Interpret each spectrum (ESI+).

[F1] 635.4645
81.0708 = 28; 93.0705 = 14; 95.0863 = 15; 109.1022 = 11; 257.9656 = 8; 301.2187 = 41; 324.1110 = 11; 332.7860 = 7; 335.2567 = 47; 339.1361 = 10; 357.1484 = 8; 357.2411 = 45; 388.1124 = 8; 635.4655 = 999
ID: Best ion formula, uncertain: C39H64NaO5+. Retention time: 6.7 min.
Fragment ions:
- 81.0708 C6H9+
- 93.0705 C7H9+
- 95.0863 C7H11+
- 109.1022 C8H13+
- 635.4655 C39H64NaO5+ precursor

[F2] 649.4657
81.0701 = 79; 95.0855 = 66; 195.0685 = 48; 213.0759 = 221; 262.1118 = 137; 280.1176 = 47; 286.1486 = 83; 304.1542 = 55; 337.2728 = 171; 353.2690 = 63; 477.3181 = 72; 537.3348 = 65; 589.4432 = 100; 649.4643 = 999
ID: Best ion formula, uncertain: C36H66NaO8+. Retention time: 6.7 min.

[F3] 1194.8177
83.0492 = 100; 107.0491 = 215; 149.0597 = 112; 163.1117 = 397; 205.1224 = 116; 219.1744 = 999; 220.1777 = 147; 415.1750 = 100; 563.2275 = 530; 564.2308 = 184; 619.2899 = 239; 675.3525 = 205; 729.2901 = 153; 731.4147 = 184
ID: [M+NH4]+ of C73H108O12, probably Antioxidant 1010, CC(C)(C)c1cc(CCC(=O)OCC(COC(=O)CCc2cc(C(C)(C)C)c(O)c(C(C)(C)C)c2)(COC(=O)CCc2cc(C(C)(C)C)c(O)c(C(C)(C)C)c2)COC(=O)CCc2cc(C(C)(C)C)c(O)c(C(C)(C)C)c2)cc(C(C)(C)C)c1O. Retention time: 6.8 min.
Chance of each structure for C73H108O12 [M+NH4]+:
- Antioxidant 1010, CC(C)(C)c1cc(CCC(=O)OCC(COC(=O)CCc2cc(C(C)(C)C)c(O)c(C(C)(C)C)c2)(COC(=O)CCc2cc(C(C)(C)C)c(O)c(C(C)(C)C)c2)COC(=O)CCc2cc(C(C)(C)C)c(O)c(C(C)(C)C)c2)cc(C(C)(C)C)c1O 0.84
- none of these 0.16
Fragment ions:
- 83.0492 C5H7O+
- 107.0491 C7H7O+ hydroxybenzyl
- 149.0597 C9H9O2+
- 163.1117 C11H15O+
- 205.1224 C13H17O2+
- 219.1744 C15H23O+
- 415.1750 C23H27O7+
- 675.3525 C40H51O9+
- 729.2901 C41H45O12+
- 731.4147 C44H59O9+

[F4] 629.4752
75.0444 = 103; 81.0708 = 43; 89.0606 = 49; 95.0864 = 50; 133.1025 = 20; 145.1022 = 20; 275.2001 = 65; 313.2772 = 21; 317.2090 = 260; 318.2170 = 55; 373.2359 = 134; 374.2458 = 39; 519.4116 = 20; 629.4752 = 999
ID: Best ion formula, uncertain: C37H66NaO6+. Retention time: 6.8 min.
Fragment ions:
- 75.0444 C3H7O2+
- 81.0708 C6H9+
- 95.0864 C7H11+
- 145.1022 C11H13+
- 275.2001 C18H27O2+
- 317.2090 C18H30NaO3+
- 373.2359 C21H34NaO4+
- 629.4752 C37H66NaO6+ precursor

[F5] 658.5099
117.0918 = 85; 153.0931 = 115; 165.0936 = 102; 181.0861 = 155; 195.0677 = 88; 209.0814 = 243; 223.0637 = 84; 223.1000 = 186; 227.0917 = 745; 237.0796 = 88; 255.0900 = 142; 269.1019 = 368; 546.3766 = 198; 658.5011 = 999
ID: Fragments with one fitting formula: 117.0918 C6H13O2+. Retention time: 6.9 min.

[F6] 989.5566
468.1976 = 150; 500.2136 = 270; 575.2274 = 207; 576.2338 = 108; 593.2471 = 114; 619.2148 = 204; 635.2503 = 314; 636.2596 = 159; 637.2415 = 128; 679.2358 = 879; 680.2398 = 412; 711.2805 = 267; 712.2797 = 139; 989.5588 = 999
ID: Unknown. Retention time: 7.0 min.

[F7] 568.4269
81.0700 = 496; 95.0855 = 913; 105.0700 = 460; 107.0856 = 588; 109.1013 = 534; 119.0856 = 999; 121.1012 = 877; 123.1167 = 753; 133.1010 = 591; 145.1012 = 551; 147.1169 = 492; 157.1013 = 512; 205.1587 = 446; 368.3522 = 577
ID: Fragments with one fitting formula: 157.1013 C12H13+, 147.1169 C11H15+, 145.1012 C11H13+, 133.1010 C10H13+, 123.1167 C9H15+, 121.1012 C9H13+, 119.0856 C9H11+, 109.1013 C8H13+, 107.0856 C8H11+, 105.0700 C8H9+, 95.0855 C7H11+, 81.0700 C6H9+. Tentative formulas, best first: C38H54N3O+ (score 0.09, explains 95%). Retention time: 6.9 min.

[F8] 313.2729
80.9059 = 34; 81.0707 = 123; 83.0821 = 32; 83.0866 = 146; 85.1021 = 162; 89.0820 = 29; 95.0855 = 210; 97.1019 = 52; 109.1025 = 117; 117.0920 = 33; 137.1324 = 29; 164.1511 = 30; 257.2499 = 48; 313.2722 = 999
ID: Ion formula C19H37O3+; adduct and structure open. A better scan would help confirm this. Retention time: 6.8 min.
Fragment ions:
- 81.0707 C6H9+
- 83.0866 C6H11+
- 85.1021 C6H13+
- 95.0855 C7H11+
- 97.1019 C7H13+
- 117.0920 C6H13O2+ (loss of C13H24O)
- 137.1324 C10H17+ (loss of C9H20O3)
- 313.2722 C19H37O3+ precursor

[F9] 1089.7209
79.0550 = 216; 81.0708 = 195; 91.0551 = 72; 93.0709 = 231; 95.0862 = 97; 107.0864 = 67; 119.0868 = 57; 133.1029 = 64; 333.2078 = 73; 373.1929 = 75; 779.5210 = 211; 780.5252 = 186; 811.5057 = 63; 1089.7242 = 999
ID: Fragments with one fitting formula: 107.0864 C8H11+, 95.0862 C7H11+, 91.0551 C7H7+, 81.0708 C6H9+, 79.0550 C6H7+. Possible markers: 91.0551 (benzyl or tropylium). Retention time: 6.9 min.

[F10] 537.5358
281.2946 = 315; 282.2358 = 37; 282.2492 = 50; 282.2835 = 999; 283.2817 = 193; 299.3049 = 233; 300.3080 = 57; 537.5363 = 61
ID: Ion formula C34H69N2O2+; adduct and structure open. A better scan would help confirm this. Some main peaks are unassigned, so the spectrum may be mixed. Retention time: 7.0 min.

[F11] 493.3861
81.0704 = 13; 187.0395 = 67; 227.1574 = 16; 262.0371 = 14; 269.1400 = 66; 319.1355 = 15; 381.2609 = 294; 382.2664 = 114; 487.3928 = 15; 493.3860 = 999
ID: Best ion formula, uncertain: C28H54NaO5+. A better scan would help confirm this. Retention time: 6.8 min.
Chance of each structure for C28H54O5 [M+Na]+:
- hexadecyl 2-(2-octan-4-yloxy-2-oxoethoxy)acetate, CCCCCCCCCCCCCCCCOC(=O)COCC(=O)OC(CCC)CCCC 0.10
- none of these 0.90
Fragment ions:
- 81.0704 C6H9+
- 381.2609 C20H38NaO5+ (loss of C8H16)
- 493.3860 C28H54NaO5+ precursor

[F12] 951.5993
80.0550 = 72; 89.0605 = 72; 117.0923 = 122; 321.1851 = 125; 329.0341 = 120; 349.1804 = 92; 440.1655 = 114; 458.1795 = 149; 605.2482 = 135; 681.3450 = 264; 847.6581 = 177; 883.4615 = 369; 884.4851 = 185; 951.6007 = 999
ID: Fragments with one fitting formula: 89.0605 C4H9O2+. Possible markers: 89.0605 (polyethylene glycol unit). Retention time: 6.7 min.

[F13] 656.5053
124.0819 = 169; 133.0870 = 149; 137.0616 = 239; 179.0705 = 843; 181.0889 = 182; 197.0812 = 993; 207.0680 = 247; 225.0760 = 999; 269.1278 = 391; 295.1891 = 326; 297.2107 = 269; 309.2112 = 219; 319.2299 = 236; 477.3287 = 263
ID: Not annotated. Retention time: 6.7 min.

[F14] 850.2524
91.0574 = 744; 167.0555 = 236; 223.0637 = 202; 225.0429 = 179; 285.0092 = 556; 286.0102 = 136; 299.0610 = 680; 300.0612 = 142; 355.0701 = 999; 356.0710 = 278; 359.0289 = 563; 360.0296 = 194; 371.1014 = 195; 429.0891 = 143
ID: Reads as siloxane background ion. Retention time: 6.7 min.

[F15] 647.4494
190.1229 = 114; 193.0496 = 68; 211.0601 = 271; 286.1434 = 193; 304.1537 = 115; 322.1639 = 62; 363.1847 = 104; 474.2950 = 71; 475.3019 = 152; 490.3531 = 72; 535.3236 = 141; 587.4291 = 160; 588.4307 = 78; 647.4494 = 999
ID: Likely formula C36H64O8 ([M+Na]+, ion C36H64NaO8+). A better scan would help confirm this. Retention time: 6.7 min.
Fragment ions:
- 193.0496 C10H9O4+
- 211.0601 C10H11O5+
- 474.2950 C26H43NaO6+•
- 475.3019 C26H44NaO6+ (loss of C10H20O2)
- 535.3236 C28H48NaO8+ (loss of C8H16)
- 587.4291 C34H60NaO6+ (loss of C2H4O2)
- 647.4494 C36H64NaO8+ precursor

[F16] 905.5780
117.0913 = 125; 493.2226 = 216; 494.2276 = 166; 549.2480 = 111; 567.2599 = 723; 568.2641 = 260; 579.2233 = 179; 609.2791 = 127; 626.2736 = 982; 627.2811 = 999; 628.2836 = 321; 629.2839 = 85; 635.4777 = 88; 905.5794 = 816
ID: Best ion formula, uncertain: C55H77N4O7+. Retention time: 6.9 min.
Fragment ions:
- 117.0913 C6H13O2+
- 494.2276 C27H32N3O6+
- 549.2480 C33H33N4O4+
- 567.2599 C33H35N4O5+
- 579.2233 C33H31N4O6+
- 626.2736 C35H38N4O7+•
- 627.2811 C35H39N4O7+
- 905.5794 C55H77N4O7+ precursor

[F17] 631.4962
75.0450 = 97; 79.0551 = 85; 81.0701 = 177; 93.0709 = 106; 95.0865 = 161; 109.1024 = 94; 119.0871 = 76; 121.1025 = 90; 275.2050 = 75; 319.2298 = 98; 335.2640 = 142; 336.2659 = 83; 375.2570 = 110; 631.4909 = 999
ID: Fragments with one fitting formula: 81.0701 C6H9+, 79.0551 C6H7+. Retention time: 6.7 min.

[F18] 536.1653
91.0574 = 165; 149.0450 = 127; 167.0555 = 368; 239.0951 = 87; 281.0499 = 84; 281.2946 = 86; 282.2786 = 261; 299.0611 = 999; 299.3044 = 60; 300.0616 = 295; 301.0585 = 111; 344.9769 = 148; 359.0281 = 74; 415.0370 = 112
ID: Reads as siloxane background ion. Retention time: 6.9 min.

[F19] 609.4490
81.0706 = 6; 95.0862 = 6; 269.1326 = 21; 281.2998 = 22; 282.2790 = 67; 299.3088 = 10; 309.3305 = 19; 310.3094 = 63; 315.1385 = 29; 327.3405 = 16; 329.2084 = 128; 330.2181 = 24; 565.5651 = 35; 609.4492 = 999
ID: Ion formula C37H62NaO5+; adduct and structure open. Another ion of the same compound would help confirm this. Retention time: 6.7 min.

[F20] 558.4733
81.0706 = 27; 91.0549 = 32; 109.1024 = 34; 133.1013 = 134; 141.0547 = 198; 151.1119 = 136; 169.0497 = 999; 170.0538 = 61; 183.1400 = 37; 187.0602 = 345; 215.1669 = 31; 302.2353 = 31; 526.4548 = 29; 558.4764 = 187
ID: Likely formula C32H60O6 ([M+NH4]+, ion C32H64NO6+). Retention time: 6.8 min.
Fragment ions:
- 133.1013 C10H13+
- 141.0547 C7H9O3+
- 151.1119 C10H15O+
- 169.0497 C8H9O4+
- 187.0602 C8H11O5+
- 558.4764 C32H64NO6+ precursor

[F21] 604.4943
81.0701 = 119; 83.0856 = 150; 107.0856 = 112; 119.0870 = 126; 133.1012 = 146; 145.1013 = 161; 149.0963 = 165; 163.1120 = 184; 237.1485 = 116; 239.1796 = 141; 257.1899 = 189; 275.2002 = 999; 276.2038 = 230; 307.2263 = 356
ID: Best ion formula, uncertain: C37H66NO5+. A better scan would help confirm this. Retention time: 6.7 min.
Fragment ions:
- 81.0701 C6H9+
- 83.0856 C6H11+
- 107.0856 C8H11+
- 133.1012 C10H13+
- 145.1013 C11H13+
- 149.0963 C10H13O+
- 163.1120 C11H15O+
- 237.1485 C14H21O3+
- 239.1796 C18H23+
- 257.1899 C18H25O+
- 275.2002 C18H27O2+
- 307.2263 C19H31O3+

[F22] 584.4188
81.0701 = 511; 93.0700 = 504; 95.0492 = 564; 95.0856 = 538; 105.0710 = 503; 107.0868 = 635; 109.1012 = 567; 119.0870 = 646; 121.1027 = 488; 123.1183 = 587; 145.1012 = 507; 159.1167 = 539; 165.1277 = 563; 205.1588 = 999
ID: Fragments with one fitting formula: 165.1277 C11H17O+, 159.1167 C12H15+, 145.1012 C11H13+, 109.1012 C8H13+, 95.0856 C7H11+, 95.0492 C6H7O+, 93.0700 C7H9+, 81.0701 C6H9+. Retention time: 6.9 min.

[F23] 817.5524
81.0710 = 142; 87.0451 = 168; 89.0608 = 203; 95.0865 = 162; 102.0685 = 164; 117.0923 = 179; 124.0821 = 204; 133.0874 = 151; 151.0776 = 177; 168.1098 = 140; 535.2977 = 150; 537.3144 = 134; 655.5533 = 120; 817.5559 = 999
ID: Unknown. Retention time: 7.0 min.

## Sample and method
Species: Zea mays
Instrument: Q-Exactive
Study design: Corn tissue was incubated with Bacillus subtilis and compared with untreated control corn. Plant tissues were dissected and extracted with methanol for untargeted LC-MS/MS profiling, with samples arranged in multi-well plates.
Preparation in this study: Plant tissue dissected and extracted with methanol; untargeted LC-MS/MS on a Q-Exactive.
Extract: methanol
Material: corn plant tissue
Treatment: untreated control
Title: Corn-Bacillus Interaction V
